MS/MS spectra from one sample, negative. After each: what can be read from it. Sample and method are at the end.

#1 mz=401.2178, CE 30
59.014,1000(C2H3O2-)  87.009,275(C3H3O3-)  134.824,205  195.968,187
Annotation?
Ion formula probably C20H33O8-. The spectrum may be mixed. It comes off at 27.3 min.

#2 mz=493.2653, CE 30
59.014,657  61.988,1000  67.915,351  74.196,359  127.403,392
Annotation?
Ion formula probably C23H41O11-. This ion alone may not settle the call. Much of the strong signal is not assigned to this ion. The spectrum may be mixed. It comes off at 27.3 min.

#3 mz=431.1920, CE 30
59.014,1000(C2H3O2-)  102.139,452  112.986,626  143.072,449(C7H11O3-)
Best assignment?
Ion formula probably C20H31O10-. A better scan would help confirm this. The spectrum may be mixed. It comes off at 27.3 min.

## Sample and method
Sample origin: Caenorhabditis elegans
Instrument: Thermo Orbitrap ID-X Tribrid
Genotype: osm-8(dr170) mutant
Medium: NGM plates with OP50, 51 mM NaCl
Time: day 1 adult
Material: whole worms (day 1 adults)
Method: negative mode lipidomics, C18
This injection: sample source: C.Elegans tissue
Project: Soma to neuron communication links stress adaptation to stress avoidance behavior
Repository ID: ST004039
